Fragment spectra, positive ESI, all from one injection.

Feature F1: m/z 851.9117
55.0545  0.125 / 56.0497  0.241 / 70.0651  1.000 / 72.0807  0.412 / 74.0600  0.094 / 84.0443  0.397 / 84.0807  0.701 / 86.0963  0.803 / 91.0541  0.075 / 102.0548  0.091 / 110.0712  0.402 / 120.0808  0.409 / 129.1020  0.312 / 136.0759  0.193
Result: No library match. Formula: undetermined. Low-mass fragments fit 136.0759 C8H10NO+, 129.1020 C6H13N2O+, 120.0808 C8H10N+, 110.0712 C5H8N3+, 102.0548 C4H8NO2+, 91.0541 C7H7+, 86.0963 C5H12N+, 84.0807 C5H10N+, 84.0443 C4H6NO+, 74.0600 C3H8NO+, 72.0807 C4H10N+, 70.0651 C4H8N+, 56.0497 C3H6N+, 55.0545 C4H7+. Possible markers: 136.0759 (tyrosine immonium), 120.0808 (phenylalanine immonium), 110.0712 (histidine immonium). Retention time: 309 s.

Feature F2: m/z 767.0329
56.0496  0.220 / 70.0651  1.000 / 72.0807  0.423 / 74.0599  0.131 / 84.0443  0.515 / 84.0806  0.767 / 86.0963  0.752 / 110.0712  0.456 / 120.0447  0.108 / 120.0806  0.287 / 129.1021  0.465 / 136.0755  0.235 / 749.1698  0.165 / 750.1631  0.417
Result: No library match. Formula: undetermined. Low-mass fragments fit 136.0755 C8H10NO+, 129.1021 C6H13N2O+, 120.0806 C8H10N+, 110.0712 C5H8N3+, 86.0963 C5H12N+, 84.0806 C5H10N+, 84.0443 C4H6NO+, 74.0599 C3H8NO+, 72.0807 C4H10N+, 70.0651 C4H8N+, 56.0496 C3H6N+. Possible markers: 136.0755 (tyrosine immonium), 120.0806 (phenylalanine immonium), 110.0712 (histidine immonium). Retention time: 309 s.

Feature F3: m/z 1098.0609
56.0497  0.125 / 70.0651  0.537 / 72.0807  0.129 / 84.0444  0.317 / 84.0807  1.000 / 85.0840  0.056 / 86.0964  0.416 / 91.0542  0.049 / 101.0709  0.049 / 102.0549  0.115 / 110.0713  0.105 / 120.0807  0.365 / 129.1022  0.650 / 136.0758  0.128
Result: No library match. Formula: undetermined. Low-mass fragments fit 136.0758 C8H10NO+, 129.1022 C6H13N2O+, 120.0807 C8H10N+, 110.0713 C5H8N3+, 102.0549 C4H8NO2+, 86.0964 C5H12N+, 84.0807 C5H10N+, 84.0444 C4H6NO+, 72.0807 C4H10N+, 70.0651 C4H8N+, 56.0497 C3H6N+. Possible markers: 120.0807 (phenylalanine immonium), 86.0964 (leucine or isoleucine immonium), 84.0807 (lysine or pipecolate immonium). Retention time: 310 s.

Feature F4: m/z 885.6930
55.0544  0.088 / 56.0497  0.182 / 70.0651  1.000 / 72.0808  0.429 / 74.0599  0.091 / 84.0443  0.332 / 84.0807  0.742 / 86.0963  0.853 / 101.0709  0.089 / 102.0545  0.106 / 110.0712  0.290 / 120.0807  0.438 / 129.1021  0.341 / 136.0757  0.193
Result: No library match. Formula: undetermined. Low-mass fragments fit 136.0757 C8H10NO+, 129.1021 C6H13N2O+, 120.0807 C8H10N+, 110.0712 C5H8N3+, 102.0545 C4H8NO2+, 101.0709 C4H9N2O+, 86.0963 C5H12N+, 84.0807 C5H10N+, 84.0443 C4H6NO+, 74.0599 C3H8NO+, 72.0808 C4H10N+, 70.0651 C4H8N+, 56.0497 C3H6N+, 55.0544 C4H7+. Possible markers: 136.0757 (tyrosine immonium), 120.0807 (phenylalanine immonium), 110.0712 (histidine immonium). Retention time: 310 s.

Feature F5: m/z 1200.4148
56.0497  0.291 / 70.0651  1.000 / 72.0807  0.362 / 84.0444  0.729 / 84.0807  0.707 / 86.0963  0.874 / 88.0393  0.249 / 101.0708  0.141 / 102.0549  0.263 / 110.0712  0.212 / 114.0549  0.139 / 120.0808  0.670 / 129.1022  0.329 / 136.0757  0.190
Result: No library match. Formula: undetermined. Low-mass fragments fit 136.0757 C8H10NO+, 129.1022 C6H13N2O+, 120.0808 C8H10N+, 114.0549 C5H8NO2+, 110.0712 C5H8N3+, 102.0549 C4H8NO2+, 101.0708 C4H9N2O+, 88.0393 C3H6NO2+, 86.0963 C5H12N+, 84.0807 C5H10N+, 84.0444 C4H6NO+, 72.0807 C4H10N+, 70.0651 C4H8N+, 56.0497 C3H6N+. Possible markers: 136.0757 (tyrosine immonium), 120.0808 (phenylalanine immonium), 110.0712 (histidine immonium). Retention time: 310 s.

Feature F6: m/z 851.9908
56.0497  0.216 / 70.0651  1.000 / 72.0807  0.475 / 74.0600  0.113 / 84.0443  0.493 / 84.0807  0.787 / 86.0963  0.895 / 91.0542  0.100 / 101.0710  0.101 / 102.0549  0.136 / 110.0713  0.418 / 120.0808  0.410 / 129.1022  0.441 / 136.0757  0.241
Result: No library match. Formula: undetermined. Low-mass fragments fit 136.0757 C8H10NO+, 129.1022 C6H13N2O+, 120.0808 C8H10N+, 110.0713 C5H8N3+, 102.0549 C4H8NO2+, 101.0710 C4H9N2O+, 91.0542 C7H7+, 86.0963 C5H12N+, 84.0807 C5H10N+, 84.0443 C4H6NO+, 74.0600 C3H8NO+, 72.0807 C4H10N+, 70.0651 C4H8N+, 56.0497 C3H6N+. Possible markers: 136.0757 (tyrosine immonium), 120.0808 (phenylalanine immonium), 110.0713 (histidine immonium). Retention time: 311 s.

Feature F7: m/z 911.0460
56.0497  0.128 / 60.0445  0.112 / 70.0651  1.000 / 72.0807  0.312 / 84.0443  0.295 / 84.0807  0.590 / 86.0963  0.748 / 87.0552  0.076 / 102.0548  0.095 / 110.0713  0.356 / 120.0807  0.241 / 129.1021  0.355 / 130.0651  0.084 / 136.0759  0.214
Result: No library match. Formula: undetermined. Low-mass fragments fit 136.0759 C8H10NO+, 130.0651 C9H8N+, 129.1021 C6H13N2O+, 120.0807 C8H10N+, 110.0713 C5H8N3+, 102.0548 C4H8NO2+, 87.0552 C3H7N2O+, 86.0963 C5H12N+, 84.0807 C5H10N+, 84.0443 C4H6NO+, 72.0807 C4H10N+, 70.0651 C4H8N+, 60.0445 C2H6NO+, 56.0497 C3H6N+. Possible markers: 136.0759 (tyrosine immonium), 120.0807 (phenylalanine immonium), 110.0713 (histidine immonium). Retention time: 311 s.

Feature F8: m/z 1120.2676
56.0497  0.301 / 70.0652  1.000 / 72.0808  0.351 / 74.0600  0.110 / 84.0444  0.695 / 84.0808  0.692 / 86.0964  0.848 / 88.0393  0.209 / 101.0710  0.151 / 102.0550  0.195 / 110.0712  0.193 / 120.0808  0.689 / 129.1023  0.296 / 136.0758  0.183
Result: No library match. Formula: undetermined. Low-mass fragments fit 136.0758 C8H10NO+, 129.1023 C6H13N2O+, 120.0808 C8H10N+, 110.0712 C5H8N3+, 102.0550 C4H8NO2+, 101.0710 C4H9N2O+, 88.0393 C3H6NO2+, 86.0964 C5H12N+, 84.0808 C5H10N+, 84.0444 C4H6NO+, 74.0600 C3H8NO+, 72.0808 C4H10N+, 70.0652 C4H8N+, 56.0497 C3H6N+. Possible markers: 136.0758 (tyrosine immonium), 120.0808 (phenylalanine immonium), 110.0712 (histidine immonium). Retention time: 312 s.

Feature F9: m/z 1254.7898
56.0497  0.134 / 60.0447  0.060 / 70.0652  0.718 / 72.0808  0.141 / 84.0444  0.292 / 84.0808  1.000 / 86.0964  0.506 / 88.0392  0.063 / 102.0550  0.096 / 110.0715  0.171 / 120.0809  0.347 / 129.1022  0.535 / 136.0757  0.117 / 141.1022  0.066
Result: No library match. Formula: undetermined. Low-mass fragments fit 141.1022 C7H13N2O+, 136.0757 C8H10NO+, 129.1022 C6H13N2O+, 120.0809 C8H10N+, 110.0715 C5H8N3+, 102.0550 C4H8NO2+, 88.0392 C3H6NO2+, 86.0964 C5H12N+, 84.0808 C5H10N+, 84.0444 C4H6NO+, 72.0808 C4H10N+, 70.0652 C4H8N+, 60.0447 C2H6NO+, 56.0497 C3H6N+. Possible markers: 120.0809 (phenylalanine immonium), 110.0715 (histidine immonium), 86.0964 (leucine or isoleucine immonium). Retention time: 312 s.

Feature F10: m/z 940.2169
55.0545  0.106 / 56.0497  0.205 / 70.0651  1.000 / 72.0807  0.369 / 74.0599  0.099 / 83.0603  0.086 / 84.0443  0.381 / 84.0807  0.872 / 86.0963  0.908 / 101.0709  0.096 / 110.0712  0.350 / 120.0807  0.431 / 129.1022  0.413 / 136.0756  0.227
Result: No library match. Formula: undetermined. Low-mass fragments fit 136.0756 C8H10NO+, 129.1022 C6H13N2O+, 120.0807 C8H10N+, 110.0712 C5H8N3+, 101.0709 C4H9N2O+, 86.0963 C5H12N+, 84.0807 C5H10N+, 84.0443 C4H6NO+, 83.0603 C4H7N2+, 74.0599 C3H8NO+, 72.0807 C4H10N+, 70.0651 C4H8N+, 56.0497 C3H6N+, 55.0545 C4H7+. Possible markers: 136.0756 (tyrosine immonium), 120.0807 (phenylalanine immonium), 110.0712 (histidine immonium). Retention time: 313 s.

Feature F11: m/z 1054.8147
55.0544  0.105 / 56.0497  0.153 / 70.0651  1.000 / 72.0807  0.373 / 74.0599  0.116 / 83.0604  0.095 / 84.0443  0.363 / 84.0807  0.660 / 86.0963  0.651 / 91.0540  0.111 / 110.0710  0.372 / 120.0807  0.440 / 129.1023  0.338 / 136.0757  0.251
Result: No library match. Formula: undetermined. Low-mass fragments fit 136.0757 C8H10NO+, 129.1023 C6H13N2O+, 120.0807 C8H10N+, 110.0710 C5H8N3+, 91.0540 C7H7+, 86.0963 C5H12N+, 84.0807 C5H10N+, 84.0443 C4H6NO+, 83.0604 C4H7N2+, 74.0599 C3H8NO+, 72.0807 C4H10N+, 70.0651 C4H8N+, 56.0497 C3H6N+, 55.0544 C4H7+. Possible markers: 136.0757 (tyrosine immonium), 120.0807 (phenylalanine immonium), 110.0710 (histidine immonium). Retention time: 314 s.

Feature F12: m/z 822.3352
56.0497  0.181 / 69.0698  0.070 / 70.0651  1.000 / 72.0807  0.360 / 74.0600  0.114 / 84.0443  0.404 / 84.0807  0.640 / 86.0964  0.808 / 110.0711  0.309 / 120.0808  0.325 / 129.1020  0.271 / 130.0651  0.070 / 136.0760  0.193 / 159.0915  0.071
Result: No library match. Formula: undetermined. Low-mass fragments fit 159.0915 C10H11N2+, 136.0760 C8H10NO+, 130.0651 C9H8N+, 129.1020 C6H13N2O+, 120.0808 C8H10N+, 110.0711 C5H8N3+, 86.0964 C5H12N+, 84.0807 C5H10N+, 84.0443 C4H6NO+, 74.0600 C3H8NO+, 72.0807 C4H10N+, 70.0651 C4H8N+, 69.0698 C5H9+, 56.0497 C3H6N+. Possible markers: 136.0760 (tyrosine immonium), 120.0808 (phenylalanine immonium), 110.0711 (histidine immonium). Retention time: 314 s.

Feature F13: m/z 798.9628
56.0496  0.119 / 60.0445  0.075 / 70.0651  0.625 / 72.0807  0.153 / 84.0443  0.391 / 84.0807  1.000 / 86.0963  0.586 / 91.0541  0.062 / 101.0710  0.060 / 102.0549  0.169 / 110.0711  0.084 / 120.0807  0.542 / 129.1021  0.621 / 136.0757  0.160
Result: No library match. Formula: undetermined. Low-mass fragments fit 136.0757 C8H10NO+, 129.1021 C6H13N2O+, 120.0807 C8H10N+, 110.0711 C5H8N3+, 102.0549 C4H8NO2+, 101.0710 C4H9N2O+, 91.0541 C7H7+, 86.0963 C5H12N+, 84.0807 C5H10N+, 84.0443 C4H6NO+, 72.0807 C4H10N+, 70.0651 C4H8N+, 60.0445 C2H6NO+, 56.0496 C3H6N+. Possible markers: 136.0757 (tyrosine immonium), 120.0807 (phenylalanine immonium), 86.0963 (leucine or isoleucine immonium). Retention time: 314 s.

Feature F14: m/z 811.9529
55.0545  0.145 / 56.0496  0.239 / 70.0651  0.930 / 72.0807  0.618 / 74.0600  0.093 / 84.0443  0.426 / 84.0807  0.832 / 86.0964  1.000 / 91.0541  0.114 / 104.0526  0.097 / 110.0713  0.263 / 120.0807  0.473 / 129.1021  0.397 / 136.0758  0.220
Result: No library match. Formula: undetermined. Low-mass fragments fit 136.0758 C8H10NO+, 129.1021 C6H13N2O+, 120.0807 C8H10N+, 110.0713 C5H8N3+, 91.0541 C7H7+, 86.0964 C5H12N+, 84.0807 C5H10N+, 84.0443 C4H6NO+, 74.0600 C3H8NO+, 72.0807 C4H10N+, 70.0651 C4H8N+, 56.0496 C3H6N+, 55.0545 C4H7+. Possible markers: 136.0758 (tyrosine immonium), 120.0807 (phenylalanine immonium), 110.0713 (histidine immonium). Retention time: 315 s.

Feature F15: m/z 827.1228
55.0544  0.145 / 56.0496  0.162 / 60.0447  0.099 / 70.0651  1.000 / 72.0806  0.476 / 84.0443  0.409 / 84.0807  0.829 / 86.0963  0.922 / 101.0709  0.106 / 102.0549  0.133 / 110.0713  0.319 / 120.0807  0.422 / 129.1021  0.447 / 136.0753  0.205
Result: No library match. Formula: undetermined. Low-mass fragments fit 136.0753 C8H10NO+, 129.1021 C6H13N2O+, 120.0807 C8H10N+, 110.0713 C5H8N3+, 102.0549 C4H8NO2+, 101.0709 C4H9N2O+, 86.0963 C5H12N+, 84.0807 C5H10N+, 84.0443 C4H6NO+, 72.0806 C4H10N+, 70.0651 C4H8N+, 60.0447 C2H6NO+, 56.0496 C3H6N+, 55.0544 C4H7+. Possible markers: 136.0753 (tyrosine immonium), 120.0807 (phenylalanine immonium), 110.0713 (histidine immonium). Retention time: 315 s.

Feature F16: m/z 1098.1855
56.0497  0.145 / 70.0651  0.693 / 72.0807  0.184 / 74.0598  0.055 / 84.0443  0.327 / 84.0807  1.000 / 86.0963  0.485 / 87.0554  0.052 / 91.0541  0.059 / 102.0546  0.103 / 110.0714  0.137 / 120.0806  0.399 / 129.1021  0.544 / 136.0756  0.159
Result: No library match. Formula: undetermined. Low-mass fragments fit 136.0756 C8H10NO+, 129.1021 C6H13N2O+, 120.0806 C8H10N+, 110.0714 C5H8N3+, 102.0546 C4H8NO2+, 91.0541 C7H7+, 87.0554 C3H7N2O+, 86.0963 C5H12N+, 84.0807 C5H10N+, 84.0443 C4H6NO+, 74.0598 C3H8NO+, 72.0807 C4H10N+, 70.0651 C4H8N+, 56.0497 C3H6N+. Possible markers: 136.0756 (tyrosine immonium), 120.0806 (phenylalanine immonium), 86.0963 (leucine or isoleucine immonium). Retention time: 316 s.

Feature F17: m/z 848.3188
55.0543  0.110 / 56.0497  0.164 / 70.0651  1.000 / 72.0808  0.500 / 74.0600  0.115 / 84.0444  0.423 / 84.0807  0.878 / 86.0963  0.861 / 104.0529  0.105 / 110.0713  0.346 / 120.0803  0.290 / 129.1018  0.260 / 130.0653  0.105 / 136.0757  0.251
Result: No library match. Formula: undetermined. Low-mass fragments fit 136.0757 C8H10NO+, 130.0653 C9H8N+, 129.1018 C6H13N2O+, 120.0803 C8H10N+, 110.0713 C5H8N3+, 86.0963 C5H12N+, 84.0807 C5H10N+, 84.0444 C4H6NO+, 74.0600 C3H8NO+, 72.0808 C4H10N+, 70.0651 C4H8N+, 56.0497 C3H6N+, 55.0543 C4H7+. Possible markers: 136.0757 (tyrosine immonium), 120.0803 (phenylalanine immonium), 110.0713 (histidine immonium). Retention time: 318 s.

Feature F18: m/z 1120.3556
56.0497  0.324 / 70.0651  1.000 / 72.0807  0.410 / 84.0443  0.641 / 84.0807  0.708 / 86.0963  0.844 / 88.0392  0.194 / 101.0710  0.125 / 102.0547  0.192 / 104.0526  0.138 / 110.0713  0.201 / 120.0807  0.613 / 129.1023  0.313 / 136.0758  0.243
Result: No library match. Formula: undetermined. Low-mass fragments fit 136.0758 C8H10NO+, 129.1023 C6H13N2O+, 120.0807 C8H10N+, 110.0713 C5H8N3+, 102.0547 C4H8NO2+, 101.0710 C4H9N2O+, 88.0392 C3H6NO2+, 86.0963 C5H12N+, 84.0807 C5H10N+, 84.0443 C4H6NO+, 72.0807 C4H10N+, 70.0651 C4H8N+, 56.0497 C3H6N+. Possible markers: 136.0758 (tyrosine immonium), 120.0807 (phenylalanine immonium), 110.0713 (histidine immonium). Retention time: 319 s.

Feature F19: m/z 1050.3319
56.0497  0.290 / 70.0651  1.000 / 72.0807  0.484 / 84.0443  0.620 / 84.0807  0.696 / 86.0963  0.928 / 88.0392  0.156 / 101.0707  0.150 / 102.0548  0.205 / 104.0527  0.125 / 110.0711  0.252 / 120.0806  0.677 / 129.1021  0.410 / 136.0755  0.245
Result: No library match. Formula: undetermined. Low-mass fragments fit 136.0755 C8H10NO+, 129.1021 C6H13N2O+, 120.0806 C8H10N+, 110.0711 C5H8N3+, 102.0548 C4H8NO2+, 101.0707 C4H9N2O+, 88.0392 C3H6NO2+, 86.0963 C5H12N+, 84.0807 C5H10N+, 84.0443 C4H6NO+, 72.0807 C4H10N+, 70.0651 C4H8N+, 56.0497 C3H6N+. Possible markers: 136.0755 (tyrosine immonium), 120.0806 (phenylalanine immonium), 110.0711 (histidine immonium). Retention time: 319 s.

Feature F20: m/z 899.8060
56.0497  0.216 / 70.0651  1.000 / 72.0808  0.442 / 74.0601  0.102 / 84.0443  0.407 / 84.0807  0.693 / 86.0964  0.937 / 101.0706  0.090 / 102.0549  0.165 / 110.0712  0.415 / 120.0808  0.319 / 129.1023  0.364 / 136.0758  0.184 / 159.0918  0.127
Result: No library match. Formula: undetermined. Low-mass fragments fit 159.0918 C10H11N2+, 136.0758 C8H10NO+, 129.1023 C6H13N2O+, 120.0808 C8H10N+, 110.0712 C5H8N3+, 102.0549 C4H8NO2+, 101.0706 C4H9N2O+, 86.0964 C5H12N+, 84.0807 C5H10N+, 84.0443 C4H6NO+, 74.0601 C3H8NO+, 72.0808 C4H10N+, 70.0651 C4H8N+, 56.0497 C3H6N+. Possible markers: 136.0758 (tyrosine immonium), 120.0808 (phenylalanine immonium), 110.0712 (histidine immonium). Retention time: 320 s.

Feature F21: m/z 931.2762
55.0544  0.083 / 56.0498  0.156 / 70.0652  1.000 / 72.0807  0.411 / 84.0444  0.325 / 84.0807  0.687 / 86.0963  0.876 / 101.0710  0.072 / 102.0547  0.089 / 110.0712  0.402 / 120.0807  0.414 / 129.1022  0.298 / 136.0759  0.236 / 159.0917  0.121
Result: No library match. Formula: undetermined. Low-mass fragments fit 159.0917 C10H11N2+, 136.0759 C8H10NO+, 129.1022 C6H13N2O+, 120.0807 C8H10N+, 110.0712 C5H8N3+, 102.0547 C4H8NO2+, 101.0710 C4H9N2O+, 86.0963 C5H12N+, 84.0807 C5H10N+, 84.0444 C4H6NO+, 72.0807 C4H10N+, 70.0652 C4H8N+, 56.0498 C3H6N+, 55.0544 C4H7+. Possible markers: 136.0759 (tyrosine immonium), 120.0807 (phenylalanine immonium), 110.0712 (histidine immonium). Retention time: 320 s.

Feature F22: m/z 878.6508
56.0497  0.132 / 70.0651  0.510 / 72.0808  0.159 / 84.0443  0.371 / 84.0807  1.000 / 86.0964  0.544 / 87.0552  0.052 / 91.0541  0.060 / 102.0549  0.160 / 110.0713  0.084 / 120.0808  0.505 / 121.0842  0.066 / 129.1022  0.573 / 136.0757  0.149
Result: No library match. Formula: undetermined. Low-mass fragments fit 136.0757 C8H10NO+, 129.1022 C6H13N2O+, 120.0808 C8H10N+, 110.0713 C5H8N3+, 102.0549 C4H8NO2+, 91.0541 C7H7+, 87.0552 C3H7N2O+, 86.0964 C5H12N+, 84.0807 C5H10N+, 84.0443 C4H6NO+, 72.0808 C4H10N+, 70.0651 C4H8N+, 56.0497 C3H6N+. Possible markers: 120.0808 (phenylalanine immonium), 86.0964 (leucine or isoleucine immonium), 84.0807 (lysine or pipecolate immonium). Retention time: 322 s.

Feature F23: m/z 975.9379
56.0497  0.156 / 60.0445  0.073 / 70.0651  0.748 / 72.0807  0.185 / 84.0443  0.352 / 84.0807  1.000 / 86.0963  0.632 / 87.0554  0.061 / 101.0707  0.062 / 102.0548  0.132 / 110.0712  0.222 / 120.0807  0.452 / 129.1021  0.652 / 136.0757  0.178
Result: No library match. Formula: undetermined. Low-mass fragments fit 136.0757 C8H10NO+, 129.1021 C6H13N2O+, 120.0807 C8H10N+, 110.0712 C5H8N3+, 102.0548 C4H8NO2+, 101.0707 C4H9N2O+, 87.0554 C3H7N2O+, 86.0963 C5H12N+, 84.0807 C5H10N+, 84.0443 C4H6NO+, 72.0807 C4H10N+, 70.0651 C4H8N+, 60.0445 C2H6NO+, 56.0497 C3H6N+. Possible markers: 136.0757 (tyrosine immonium), 120.0807 (phenylalanine immonium), 110.0712 (histidine immonium). Retention time: 323 s.

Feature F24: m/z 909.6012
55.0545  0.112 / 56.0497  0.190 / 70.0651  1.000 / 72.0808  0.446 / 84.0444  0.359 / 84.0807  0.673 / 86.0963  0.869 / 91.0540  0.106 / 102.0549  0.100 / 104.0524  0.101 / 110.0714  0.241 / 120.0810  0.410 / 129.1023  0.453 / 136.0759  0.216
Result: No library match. Formula: undetermined. Low-mass fragments fit 136.0759 C8H10NO+, 129.1023 C6H13N2O+, 120.0810 C8H10N+, 110.0714 C5H8N3+, 102.0549 C4H8NO2+, 91.0540 C7H7+, 86.0963 C5H12N+, 84.0807 C5H10N+, 84.0444 C4H6NO+, 72.0808 C4H10N+, 70.0651 C4H8N+, 56.0497 C3H6N+, 55.0545 C4H7+. Possible markers: 136.0759 (tyrosine immonium), 120.0810 (phenylalanine immonium), 110.0714 (histidine immonium). Retention time: 323 s.

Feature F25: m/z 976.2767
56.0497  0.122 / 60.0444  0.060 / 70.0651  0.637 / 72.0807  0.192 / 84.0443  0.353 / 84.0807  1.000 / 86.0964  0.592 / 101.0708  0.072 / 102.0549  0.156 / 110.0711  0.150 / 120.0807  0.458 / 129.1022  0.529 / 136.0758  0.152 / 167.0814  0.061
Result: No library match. Formula: undetermined. Low-mass fragments fit 167.0814 C8H11N2O2+, 136.0758 C8H10NO+, 129.1022 C6H13N2O+, 120.0807 C8H10N+, 110.0711 C5H8N3+, 102.0549 C4H8NO2+, 101.0708 C4H9N2O+, 86.0964 C5H12N+, 84.0807 C5H10N+, 84.0443 C4H6NO+, 72.0807 C4H10N+, 70.0651 C4H8N+, 60.0444 C2H6NO+, 56.0497 C3H6N+. Possible markers: 136.0758 (tyrosine immonium), 120.0807 (phenylalanine immonium), 86.0964 (leucine or isoleucine immonium). Retention time: 323 s.

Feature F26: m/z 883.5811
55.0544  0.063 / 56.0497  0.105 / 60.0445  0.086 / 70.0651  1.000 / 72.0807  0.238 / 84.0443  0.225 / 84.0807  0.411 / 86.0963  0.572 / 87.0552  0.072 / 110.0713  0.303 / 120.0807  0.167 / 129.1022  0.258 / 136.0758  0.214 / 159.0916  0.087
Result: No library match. Formula: undetermined. Low-mass fragments fit 159.0916 C10H11N2+, 136.0758 C8H10NO+, 129.1022 C6H13N2O+, 120.0807 C8H10N+, 110.0713 C5H8N3+, 87.0552 C3H7N2O+, 86.0963 C5H12N+, 84.0807 C5H10N+, 84.0443 C4H6NO+, 72.0807 C4H10N+, 70.0651 C4H8N+, 60.0445 C2H6NO+, 56.0497 C3H6N+, 55.0544 C4H7+. Possible markers: 136.0758 (tyrosine immonium), 120.0807 (phenylalanine immonium), 110.0713 (histidine immonium). Retention time: 324 s.

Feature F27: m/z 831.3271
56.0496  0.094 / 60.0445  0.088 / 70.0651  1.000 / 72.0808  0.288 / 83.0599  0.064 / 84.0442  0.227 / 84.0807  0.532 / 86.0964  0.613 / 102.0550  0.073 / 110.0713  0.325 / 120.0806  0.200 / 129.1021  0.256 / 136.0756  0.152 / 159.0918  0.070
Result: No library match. Formula: undetermined. Low-mass fragments fit 159.0918 C10H11N2+, 136.0756 C8H10NO+, 129.1021 C6H13N2O+, 120.0806 C8H10N+, 110.0713 C5H8N3+, 102.0550 C4H8NO2+, 86.0964 C5H12N+, 84.0807 C5H10N+, 84.0442 C4H6NO+, 83.0599 C4H7N2+, 72.0808 C4H10N+, 70.0651 C4H8N+, 60.0445 C2H6NO+, 56.0496 C3H6N+. Possible markers: 136.0756 (tyrosine immonium), 120.0806 (phenylalanine immonium), 110.0713 (histidine immonium). Retention time: 324 s.

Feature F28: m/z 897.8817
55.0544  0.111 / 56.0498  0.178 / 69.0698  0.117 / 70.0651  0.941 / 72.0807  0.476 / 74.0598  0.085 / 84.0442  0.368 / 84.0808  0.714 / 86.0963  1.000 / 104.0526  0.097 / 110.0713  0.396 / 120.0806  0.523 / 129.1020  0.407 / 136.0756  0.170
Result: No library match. Formula: undetermined. Low-mass fragments fit 136.0756 C8H10NO+, 129.1020 C6H13N2O+, 120.0806 C8H10N+, 110.0713 C5H8N3+, 86.0963 C5H12N+, 84.0808 C5H10N+, 84.0442 C4H6NO+, 74.0598 C3H8NO+, 72.0807 C4H10N+, 70.0651 C4H8N+, 69.0698 C5H9+, 56.0498 C3H6N+, 55.0544 C4H7+. Possible markers: 136.0756 (tyrosine immonium), 120.0806 (phenylalanine immonium), 110.0713 (histidine immonium). Retention time: 324 s.

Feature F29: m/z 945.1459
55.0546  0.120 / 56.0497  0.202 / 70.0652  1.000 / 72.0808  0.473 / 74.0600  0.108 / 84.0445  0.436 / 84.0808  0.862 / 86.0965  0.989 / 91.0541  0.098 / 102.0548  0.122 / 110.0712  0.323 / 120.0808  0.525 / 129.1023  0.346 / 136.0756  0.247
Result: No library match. Formula: undetermined. Low-mass fragments fit 136.0756 C8H10NO+, 129.1023 C6H13N2O+, 120.0808 C8H10N+, 110.0712 C5H8N3+, 102.0548 C4H8NO2+, 91.0541 C7H7+, 86.0965 C5H12N+, 84.0808 C5H10N+, 84.0445 C4H6NO+, 74.0600 C3H8NO+, 72.0808 C4H10N+, 70.0652 C4H8N+, 56.0497 C3H6N+, 55.0546 C4H7+. Possible markers: 136.0756 (tyrosine immonium), 120.0808 (phenylalanine immonium), 110.0712 (histidine immonium). Retention time: 325 s.

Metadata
Species: Mus musculus
Acquired on: Q Exactive
Study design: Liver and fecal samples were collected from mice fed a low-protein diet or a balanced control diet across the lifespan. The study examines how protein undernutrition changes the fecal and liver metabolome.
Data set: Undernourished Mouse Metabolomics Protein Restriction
